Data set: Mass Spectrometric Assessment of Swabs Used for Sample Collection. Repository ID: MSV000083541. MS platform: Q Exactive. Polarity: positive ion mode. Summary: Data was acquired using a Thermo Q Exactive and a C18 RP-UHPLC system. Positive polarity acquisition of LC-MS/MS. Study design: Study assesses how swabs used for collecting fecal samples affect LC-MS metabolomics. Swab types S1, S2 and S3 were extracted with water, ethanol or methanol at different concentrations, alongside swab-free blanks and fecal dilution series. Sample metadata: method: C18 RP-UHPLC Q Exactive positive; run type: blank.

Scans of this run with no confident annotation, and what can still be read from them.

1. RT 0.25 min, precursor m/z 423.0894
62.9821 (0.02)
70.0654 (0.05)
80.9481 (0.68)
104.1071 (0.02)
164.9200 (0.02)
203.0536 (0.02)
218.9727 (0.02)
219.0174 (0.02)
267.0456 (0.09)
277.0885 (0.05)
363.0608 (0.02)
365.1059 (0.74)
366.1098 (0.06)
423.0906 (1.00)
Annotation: Likely inorganic or metal-containing ion. A better scan would help confirm this. Confidence 0.77.

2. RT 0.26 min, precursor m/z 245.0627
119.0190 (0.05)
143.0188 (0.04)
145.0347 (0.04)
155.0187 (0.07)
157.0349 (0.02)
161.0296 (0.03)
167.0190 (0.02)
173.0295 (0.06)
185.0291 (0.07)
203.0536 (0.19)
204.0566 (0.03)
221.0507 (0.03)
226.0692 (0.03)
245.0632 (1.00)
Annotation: Ion formula probably C8H14NaO7+. Confidence 0.56.
Assigned peaks: 143.0188 C2H7O7+; 155.0187 C3H7O7+; 157.0349 C3H9O7+; 167.0190 C4H7O7+; 203.0536 C6H12NaO6+; 245.0632 C8H14NaO7+ (precursor)

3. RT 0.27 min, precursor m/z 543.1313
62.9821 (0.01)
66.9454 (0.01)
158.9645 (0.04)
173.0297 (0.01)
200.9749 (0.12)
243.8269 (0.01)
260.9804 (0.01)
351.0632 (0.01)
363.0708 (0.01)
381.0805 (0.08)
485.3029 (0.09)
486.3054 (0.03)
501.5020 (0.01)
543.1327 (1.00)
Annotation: Ion formula probably C21H28NaO15+. A better scan would help confirm this.

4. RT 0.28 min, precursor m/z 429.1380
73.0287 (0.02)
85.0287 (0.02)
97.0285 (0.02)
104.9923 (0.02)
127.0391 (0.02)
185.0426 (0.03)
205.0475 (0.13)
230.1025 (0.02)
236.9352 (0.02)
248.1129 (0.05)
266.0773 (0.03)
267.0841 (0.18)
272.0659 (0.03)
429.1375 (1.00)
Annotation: [M+Na]+ of C17H26O11; a weak lead is COc1cc(C(O)C(O)CO)cc(OC)c1OC1OC(CO)C(O)C(O)C1O or something close to it. Confidence 0.64.
Assigned peaks: 73.0287 C3H5O2+; 85.0287 C4H5O2+; 97.0285 C5H5O2+; 127.0391 C6H7O3+; 185.0426 C6H10NaO5+; 205.0475 C9H10NaO4+; 266.0773 C11H15NaO6+•; 267.0841 C11H16NaO6+; 429.1375 C17H26NaO11+ (precursor)
Possible structures for C17H26O11 [M+Na]+ (probability): 0.64 COc1cc(C(O)C(O)CO)cc(OC)c1OC1OC(CO)C(O)C(O)C1O; 0.36 something else

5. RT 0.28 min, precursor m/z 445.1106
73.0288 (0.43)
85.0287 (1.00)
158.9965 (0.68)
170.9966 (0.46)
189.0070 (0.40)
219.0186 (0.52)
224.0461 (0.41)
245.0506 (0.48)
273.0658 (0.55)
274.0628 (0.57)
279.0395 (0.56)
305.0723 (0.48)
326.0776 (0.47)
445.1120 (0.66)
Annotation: Fragments with one fitting formula: 85.0287 C4H5O2+, 73.0288 C3H5O2+. Formula candidates: C14H25N2O12S+ 0.10.

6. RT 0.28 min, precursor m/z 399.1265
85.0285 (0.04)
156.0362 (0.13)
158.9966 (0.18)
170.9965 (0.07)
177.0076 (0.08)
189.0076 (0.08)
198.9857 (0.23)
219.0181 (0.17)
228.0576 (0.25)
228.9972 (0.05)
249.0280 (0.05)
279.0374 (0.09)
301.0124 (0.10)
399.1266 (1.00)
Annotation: The ion is C16H24NaO10+. A better scan would help confirm this.

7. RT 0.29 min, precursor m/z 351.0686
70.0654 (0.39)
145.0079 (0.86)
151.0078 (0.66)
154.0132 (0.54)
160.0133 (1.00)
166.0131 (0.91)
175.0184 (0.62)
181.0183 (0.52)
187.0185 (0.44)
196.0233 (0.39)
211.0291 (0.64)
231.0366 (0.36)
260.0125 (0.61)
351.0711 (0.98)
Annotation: Fragments with one fitting formula: 154.0132 C6H4NO4+, 70.0654 C4H8N+. Commonly read as 70.0654 (proline immonium), though other structures fit.

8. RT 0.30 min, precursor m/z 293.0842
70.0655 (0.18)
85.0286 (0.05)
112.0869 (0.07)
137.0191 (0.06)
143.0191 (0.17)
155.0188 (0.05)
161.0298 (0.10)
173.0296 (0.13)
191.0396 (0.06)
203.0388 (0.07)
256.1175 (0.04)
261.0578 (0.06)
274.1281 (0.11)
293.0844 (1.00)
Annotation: Precursor loses CH4O to 261.0578. Fragments with one fitting formula: 112.0869 C5H10N3+, 85.0286 C4H5O2+, 70.0655 C4H8N+. Commonly read as 70.0655 (proline immonium), though other structures fit.

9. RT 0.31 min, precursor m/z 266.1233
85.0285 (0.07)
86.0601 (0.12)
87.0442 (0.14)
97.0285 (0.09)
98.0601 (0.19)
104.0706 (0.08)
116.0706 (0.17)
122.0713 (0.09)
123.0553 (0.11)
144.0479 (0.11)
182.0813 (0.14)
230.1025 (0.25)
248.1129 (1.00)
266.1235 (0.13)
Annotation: [M+H]+ of C10H19NO7; a weak lead is 1-[(3-carboxypropyl)amino]-1-deoxy-fructofuranose, O=C(O)CCCNCC1(O)OC(CO)C(O)C1O or something close to it. Confidence 0.51.
Assigned peaks: 85.0285 C4H5O2+; 86.0601 C4H8NO+; 87.0442 C4H7O2+; 97.0285 C5H5O2+; 98.0601 C5H8NO+; 104.0706 C4H10NO2+; 116.0706 C5H10NO2+; 182.0813 C9H12NO3+; 230.1025 C10H16NO5+; 248.1129 C10H18NO6+; 266.1235 C10H20NO7+ (precursor)
Possible structures for C10H19NO7 [M+H]+ (probability): 0.37 1-[(3-carboxypropyl)amino]-1-deoxy-fructofuranose, O=C(O)CCCNCC1(O)OC(CO)C(O)C1O; 0.03 O=C(O)CCCNCC1(O)OCC(O)C(O)C1O; 0.60 something else

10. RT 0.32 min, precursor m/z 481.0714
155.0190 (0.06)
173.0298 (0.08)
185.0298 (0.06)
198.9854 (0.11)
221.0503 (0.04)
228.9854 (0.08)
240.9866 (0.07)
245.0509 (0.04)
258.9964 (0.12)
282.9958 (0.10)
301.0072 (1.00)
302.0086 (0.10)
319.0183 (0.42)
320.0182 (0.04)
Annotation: Precursor loses C6H10O5 to 319.0183, C6H12O6 to 301.0072.

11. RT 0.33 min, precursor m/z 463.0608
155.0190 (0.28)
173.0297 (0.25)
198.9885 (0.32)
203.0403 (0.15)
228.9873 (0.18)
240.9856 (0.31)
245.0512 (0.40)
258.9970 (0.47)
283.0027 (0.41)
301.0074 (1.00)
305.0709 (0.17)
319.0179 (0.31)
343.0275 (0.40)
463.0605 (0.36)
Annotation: Precursor loses C6H10O5 to 301.0074.

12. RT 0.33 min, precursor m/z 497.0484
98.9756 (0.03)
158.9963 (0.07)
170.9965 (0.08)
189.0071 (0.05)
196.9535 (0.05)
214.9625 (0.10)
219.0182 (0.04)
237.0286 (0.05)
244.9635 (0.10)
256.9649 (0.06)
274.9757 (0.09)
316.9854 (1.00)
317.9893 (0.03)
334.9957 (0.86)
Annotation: Probably not a sample metabolite as such: iron adduct ion, FeC18H21N2O11+. Confidence 0.63.

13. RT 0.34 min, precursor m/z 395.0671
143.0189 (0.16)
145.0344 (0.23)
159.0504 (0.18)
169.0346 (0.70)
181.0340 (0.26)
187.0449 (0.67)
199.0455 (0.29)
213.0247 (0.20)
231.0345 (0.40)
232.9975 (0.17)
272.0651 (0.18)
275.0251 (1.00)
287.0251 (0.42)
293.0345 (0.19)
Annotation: No annotation.

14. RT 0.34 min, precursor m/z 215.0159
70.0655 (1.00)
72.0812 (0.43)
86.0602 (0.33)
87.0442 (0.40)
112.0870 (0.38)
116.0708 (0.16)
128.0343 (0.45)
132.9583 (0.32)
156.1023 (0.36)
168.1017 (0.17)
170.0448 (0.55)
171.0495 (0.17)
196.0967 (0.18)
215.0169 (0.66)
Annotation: Fragments with one fitting formula: 87.0442 C4H7O2+.

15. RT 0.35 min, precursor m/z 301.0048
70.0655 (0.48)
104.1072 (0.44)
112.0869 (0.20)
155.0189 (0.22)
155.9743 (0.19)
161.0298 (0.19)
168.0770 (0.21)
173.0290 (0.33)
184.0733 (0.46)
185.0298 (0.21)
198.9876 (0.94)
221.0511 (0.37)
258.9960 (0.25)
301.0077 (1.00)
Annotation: Fragments with one fitting formula: 70.0655 C4H8N+. Commonly read as 70.0655 (proline immonium), though other structures fit.
